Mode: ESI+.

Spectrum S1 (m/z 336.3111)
57.0708 33 C4H9+
67.0550 5 C5H7+
69.0707 9 C5H9+
71.0864 29 C5H11+
81.0707 8 C6H9+
83.0862 8 C6H11+
85.1020 20 C6H13+
89.0604 100
95.0862 10 C7H11+
97.1017 8 C7H13+
107.0494 4
107.0707 4 C4H11O3+
109.1017 5 C8H13+
133.0862 20
151.0966 47 C6H15O4+
319.2833 64 C18H39O4+ (loss of NH3)
Likely Triethylene Glycol Monododecyl Ether, CCCCCCCCCCCCOCCOCCOCCO or a close isomer (C18H38O4, [M+NH4]+). Likely class: Organooxygen compounds. Retention time: 5.4 min.
Possible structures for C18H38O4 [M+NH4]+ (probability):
- Triethylene Glycol Monododecyl Ether, CCCCCCCCCCCCOCCOCCOCCO, p=0.78
- 2-[2-[2-(10-methylundecoxy)ethoxy]ethoxy]ethanol, CC(C)CCCCCCCCCOCCOCCOCCO, p=0.03
- other, p=0.19

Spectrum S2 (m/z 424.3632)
57.0708 31 C4H9+
71.0863 23 C5H11+
73.0654 6 C4H9O+
85.1018 17 C6H13+
89.0602 100
133.0859 33
177.1117 7
239.1484 29 C10H23O6+
257.2467 6
407.3362 86 C22H47O6+ (loss of NH3)
424.3642 5 precursor
Likely Laureth-5, CCCCCCCCCCCCOCCOCCOCCOCCOCCO or a close isomer (C22H46O6, [M+NH4]+). Likely class: Organooxygen compounds. Retention time: 5.4 min.
Possible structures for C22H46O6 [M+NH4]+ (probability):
- Laureth-5, CCCCCCCCCCCCOCCOCCOCCOCCOCCO, p=0.75
- other, p=0.25

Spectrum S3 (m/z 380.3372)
57.0708 29 C4H9+
71.0864 25 C5H11+
85.1019 18 C6H13+
89.0603 100
107.0707 5 C4H11O3+
133.0860 31
151.0962 5 C6H15O4+
177.1115 7
195.1228 36 C8H19O5+
363.3102 91 C20H43O5+ (loss of NH3)
Likely 3,6,9,12-Tetraoxatetracosan-1-ol, CCCCCCCCCCCCOCCOCCOCCOCCO or a close isomer (C20H42O5, [M+NH4]+). Likely class: Organooxygen compounds. Retention time: 5.4 min.
Possible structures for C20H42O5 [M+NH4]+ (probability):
- 3,6,9,12-Tetraoxatetracosan-1-ol, CCCCCCCCCCCCOCCOCCOCCOCCO, p=0.81
- 2-[2-[2-[2-(3-methylundecoxy)ethoxy]ethoxy]ethoxy]ethanol, CCCCCCCCC(C)CCOCCOCCOCCOCCO, p=0.06
- other, p=0.13

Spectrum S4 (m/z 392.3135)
81.0192 100
94.0267 46 C3H5NNaO+
108.0422 6 C4H7NNaO+
136.0729 5 C6H11NNaO+
149.0232 7
150.0892 6 C7H13NNaO+
164.1043 8 C8H15NNaO+
178.1206 5 C9H17NNaO+
221.1747 20
250.1777 8 C13H25NNaO2+
374.3009 12
381.4057 11
381.4483 7
392.3122 77 precursor
Best ion formula, uncertain: C22H43NNaO3+. Retention time: 5.4 min.

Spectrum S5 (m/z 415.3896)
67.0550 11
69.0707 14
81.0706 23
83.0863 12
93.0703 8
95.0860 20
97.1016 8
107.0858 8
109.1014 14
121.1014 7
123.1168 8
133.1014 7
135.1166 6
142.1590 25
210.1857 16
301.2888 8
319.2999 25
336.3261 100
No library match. Tentative formulas, best first: C24H51N2O3+ 0.59. If right, neutral C24H50N2O3, [M+H]+. Assuming C24H51N2O3+: assigned ions: 336.3261 C22H42NO+, 319.2999 C22H39O+, 301.2888 C22H37+, 210.1857 C13H24NO+, 142.1590 C9H20N+, 135.1166 C10H15+, 133.1014 C10H13+, 123.1168 C9H15+, 121.1014 C9H13+, 109.1014 C8H13+, 107.0858 C8H11+, 97.1016 C7H13+, 95.0860 C7H11+, 93.0703 C7H9+, 83.0863 C6H11+, 81.0706 C6H9+, 69.0707 C5H9+, 67.0550 C5H7+. Retention time: 5.5 min.

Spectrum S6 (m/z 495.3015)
67.0550 11 C5H7+
69.0707 36 C5H9+
79.0549 8 C6H7+
81.0342 39 C5H5O+
81.0705 9 C6H9+
83.0497 10 C5H7O+
93.0703 9 C7H9+
95.0497 34 C6H7O+
105.0341 25 C7H5O+
105.0702 34 C8H9+
133.1012 18 C10H13+
151.1119 100 C10H15O+
272.2007 33 C18H26NO+
374.2099 9 C25H28NO2+
374.2517 5 C23H36NOS+
381.3869 8
381.4320 5
495.3007 22 precursor
[M+H]+ of C30H42N2O2S, probably Neothiobinupharidine, CC1CCC(c2ccoc2)N2CC3(CCC12)CSC1(CCC2C(C)CCC(c4ccoc4)N2C1)C3. Retention time: 5.5 min.

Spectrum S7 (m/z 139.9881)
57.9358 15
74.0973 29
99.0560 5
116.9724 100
Reads as inorganic or metal-containing ion. This scan alone may not settle the call. Retention time: 5.6 min.

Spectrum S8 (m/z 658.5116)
87.0446 8 C4H7O2+
89.0603 100 C4H9O2+
133.0861 49 C6H13O3+
177.1122 11 C8H17O4+
459.2795 42 C20H43O11+
658.5105 36 precursor
Likely formula C33H68O11 ([M+NH4]+, ion C33H72NO11+). Retention time: 5.6 min.
Possible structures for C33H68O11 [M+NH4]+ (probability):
- C13-Alcohol-10-ethoxylate, CCCCCCCCCCCCCOCCOCCOCCOCCOCCOCCOCCOCCOCCOCCO, p=0.23
- CCCCCCCCCCCC(C)OCCOCCOCCOCCOCCOCCOCCOCCOCCOCCO, p=0.20
- CC(C)CCCCCCCCCCOCCOCCOCCOCCOCCOCCOCCOCCOCCOCCO, p=0.05
- other, p=0.52

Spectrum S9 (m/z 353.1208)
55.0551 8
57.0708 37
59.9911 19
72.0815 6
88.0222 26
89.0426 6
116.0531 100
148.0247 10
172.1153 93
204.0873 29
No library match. No confident formula. Fragments with one fitting formula: 72.0815 C4H10N+, 57.0708 C4H9+, 55.0551 C4H7+. Retention time: 5.6 min.

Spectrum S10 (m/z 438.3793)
89.0603 100
133.0859 46
177.1121 7
239.1487 90 C10H23O6+
421.3520 6 C23H49O6+ (loss of NH3)
Likely formula C23H48O6 ([M+NH4]+, ion C23H52NO6+). Likely class: Organooxygen compounds. Retention time: 5.6 min.
Possible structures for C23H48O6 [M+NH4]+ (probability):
- 2-[2-[2-[2-(2-tridecoxyethoxy)ethoxy]ethoxy]ethoxy]ethanol, CCCCCCCCCCCCCOCCOCCOCCOCCOCCO, p=0.20
- CCCCCCCCCCCC(C)OCCOCCOCCOCCOCCO (in silico), p=0.11
- other, p=0.69

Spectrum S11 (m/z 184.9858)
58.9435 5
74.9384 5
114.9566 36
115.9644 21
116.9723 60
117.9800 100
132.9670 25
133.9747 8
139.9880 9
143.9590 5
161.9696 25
Reads as inorganic or metal-containing ion. Retention time: 5.6 min.

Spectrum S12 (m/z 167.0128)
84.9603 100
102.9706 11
Reads as calcium adduct ion (CaC5H7N2O2+). Retention time: 5.7 min.

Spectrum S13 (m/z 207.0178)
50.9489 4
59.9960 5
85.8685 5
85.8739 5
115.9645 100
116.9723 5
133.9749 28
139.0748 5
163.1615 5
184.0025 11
Reads as inorganic or metal-containing ion. Retention time: 5.8 min.

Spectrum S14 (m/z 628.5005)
87.0451 4 C4H7O2+
89.0603 100 C4H9O2+
133.0862 46 C6H13O3+
177.1123 14 C8H17O4+
415.2542 55 C18H39O10+
628.4982 33 precursor
Tentatively CCCCCCCCCCCCCCOCCOCCOCCOCCOCCOCCOCCOCCOCCO or a related isomer (C32H66O10, [M+NH4]+). Likely class: Organooxygen compounds. Retention time: 5.9 min.
Possible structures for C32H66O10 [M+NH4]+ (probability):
- CCCCCCCCCCCCCCOCCOCCOCCOCCOCCOCCOCCOCCOCCO, p=0.66
- other, p=0.34

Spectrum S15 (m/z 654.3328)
57.0709 14 C4H9+
83.0499 14 C5H7O+
147.1169 13 C11H15+
239.0473 4 C11H12O4P+
337.0234 30 C11H15O8P2+
393.0859 14 C15H23O8P2+
469.1178 7 C21H27O8P2+
525.1800 25 C25H35O8P2+
581.2429 56 C29H43O8P2+ (loss of C4H11N)
637.3055 100 C33H51O8P2+ (loss of NH3)
[M+NH4]+ of C33H50O8P2; best candidate, uncertain: CC(C)(C)c1ccc(OP2(=O)OCC3(CO2)COP(=O)(Oc2ccc(C(C)(C)C)cc2C(C)(C)C)OC3)c(C(C)(C)C)c1. Retention time: 5.9 min.
Possible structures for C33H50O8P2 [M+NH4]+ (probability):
- CC(C)(C)c1ccc(OP2(=O)OCC3(CO2)COP(=O)(Oc2ccc(C(C)(C)C)cc2C(C)(C)C)OC3)c(C(C)(C)C)c1, p=0.66
- other, p=0.34

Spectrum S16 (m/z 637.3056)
57.0708 31 C4H9+
83.0498 30 C5H7O+
91.0550 5 C7H7+
141.0697 4 C11H9+
147.1167 26 C11H15+
151.0152 4 C4H8O4P+
163.0150 4 C5H8O4P+
175.0155 5 C6H8O4P+
227.0462 6 C10H12O4P+
239.0463 11
337.0234 67 C11H15O8P2+
393.0856 32 C15H23O8P2+
469.1175 15 C21H27O8P2+
525.1801 50 C25H35O8P2+
581.2422 90 C29H43O8P2+ (loss of C4H8)
637.3051 100 precursor
Best ion formula, uncertain: C33H51O8P2+. Likely class: Organic phosphoric acids and derivatives. Retention time: 5.9 min.

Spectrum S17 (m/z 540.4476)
89.0605 100
133.0862 53
177.1124 11
327.2017 53 C14H31O8+
523.4211 4 C28H59O8+ (loss of NH3)
540.4478 17 precursor
Tentatively CCCCCCCCCCCCCCOCCOCCOCCOCCOCCOCCOCCO or a related isomer (C28H58O8, [M+NH4]+). Likely class: Organooxygen compounds. Retention time: 5.9 min.
Possible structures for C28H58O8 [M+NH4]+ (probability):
- CCCCCCCCCCCCCCOCCOCCOCCOCCOCCOCCOCCO, p=0.61
- other, p=0.39

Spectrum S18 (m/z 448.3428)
84.0212 5
85.0290 7 C4H5O2+
99.0808 5 C6H11O+
101.0477 4
104.0626 58 C8H8+•
105.0704 100 C8H9+
114.0555 17 C5H8NO2+
122.0968 31 C8H12N+
176.1078 5 C11H14NO+
186.0910 5 C12H12NO+
204.1022 24 C12H14NO2+
205.1100 88 C12H15NO2+•
234.1125 4 C13H16NO3+
288.1959 6 C18H26NO2+
Best ion formula, uncertain: C27H46NO4+. Retention time: 6.0 min.

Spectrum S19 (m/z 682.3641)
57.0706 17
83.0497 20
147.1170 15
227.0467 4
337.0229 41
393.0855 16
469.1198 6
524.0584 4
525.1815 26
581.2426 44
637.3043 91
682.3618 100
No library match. Tentative formulas, best first: C35H58NO8P2+ 0.09. Fragments with one fitting formula: 147.1170 C11H15+, 83.0497 C5H7O+, 57.0706 C4H9+. Retention time: 6.0 min.

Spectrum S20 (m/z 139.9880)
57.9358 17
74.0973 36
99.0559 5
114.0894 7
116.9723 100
Reads as inorganic or metal-containing ion. This scan alone may not settle the call. Retention time: 6.0 min.

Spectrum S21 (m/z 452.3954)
89.0604 100
133.0863 50
195.1237 5 C8H19O5+
239.1490 89 C10H23O6+
381.4086 5
381.4550 5
435.3691 8 C24H51O6+ (loss of NH3)
Likely CCCCCCCCCCCCCCOCCOCCOCCOCCOCCO or a close isomer (C24H50O6, [M+NH4]+). Likely class: Organooxygen compounds. Retention time: 6.0 min.
Possible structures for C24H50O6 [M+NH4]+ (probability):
- CCCCCCCCCCCCCCOCCOCCOCCOCCOCCO, p=0.75
- other, p=0.25

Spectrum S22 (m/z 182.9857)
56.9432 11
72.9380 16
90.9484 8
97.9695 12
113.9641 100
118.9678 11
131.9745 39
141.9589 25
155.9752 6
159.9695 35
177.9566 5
Reads as inorganic or metal-containing ion. Retention time: 6.0 min.

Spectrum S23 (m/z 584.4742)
57.0708 6 C4H9+
71.0862 9 C5H11+
73.8948 4
89.0604 100 C4H9O2+
133.0862 46 C6H13O3+
145.9265 4
157.9598 4
177.1122 9 C8H17O4+
186.9062 4
371.2272 48 C16H35O9+
381.3711 7
381.4122 23
381.4521 6
567.4451 24 C30H63O9+ (loss of NH3)
584.4749 44 precursor
Tentatively CCCCCCCCCCCCCCOCCOCCOCCOCCOCCOCCOCCOCCO or a related isomer (C30H62O9, [M+NH4]+). Likely class: Organooxygen compounds. Retention time: 6.0 min.
Possible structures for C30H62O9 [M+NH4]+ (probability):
- CCCCCCCCCCCCCCOCCOCCOCCOCCOCCOCCOCCOCCO, p=0.70
- other, p=0.30

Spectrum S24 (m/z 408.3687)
57.0708 19 C4H9+
71.0863 21 C5H11+
85.1019 16 C6H13+
89.0602 100
107.0703 6 C4H11O3+
124.0394 9
133.0859 37
151.0961 5 C6H15O4+
177.1120 7
195.1226 70 C8H19O5+
391.3413 81 C22H47O5+ (loss of NH3)
Tentatively 2-[2-[2-(2-tetradecoxyethoxy)ethoxy]ethoxy]ethanol, CCCCCCCCCCCCCCOCCOCCOCCOCCO or a related isomer (C22H46O5, [M+NH4]+). Retention time: 6.1 min.
Possible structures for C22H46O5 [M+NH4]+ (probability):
- 2-[2-[2-(2-tetradecoxyethoxy)ethoxy]ethoxy]ethanol, CCCCCCCCCCCCCCOCCOCCOCCOCCO, p=0.69
- other, p=0.31

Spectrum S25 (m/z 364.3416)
57.0708 8 C4H9+
71.0863 17 C5H11+
85.1016 8 C6H13+
89.0604 100
107.0706 6 C4H11O3+
133.0860 19
151.0966 62 C6H15O4+
176.1827 4
195.1747 4 C13H23O+
276.3384 4
312.1584 5
347.3168 43 C20H43O4+ (loss of NH3)
Tentatively 2-[2-(2-tetradecoxyethoxy)ethoxy]ethanol, CCCCCCCCCCCCCCOCCOCCOCCO or a related isomer (C20H42O4, [M+NH4]+). Likely class: Organooxygen compounds. Retention time: 6.1 min.
Possible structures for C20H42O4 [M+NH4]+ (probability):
- 2-[2-(2-tetradecoxyethoxy)ethoxy]ethanol, CCCCCCCCCCCCCCOCCOCCOCCO, p=0.59
- other, p=0.41

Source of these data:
Organism or sample type: Limonia acidissima
Mass spectrometer: Q Exactive
Sample: method: Q Exactive, reverse phase C18, ESI positive; material: leaves; extract: ethyl acetate (100%)
Study: sdiv ecometabolomics toydataset
Repository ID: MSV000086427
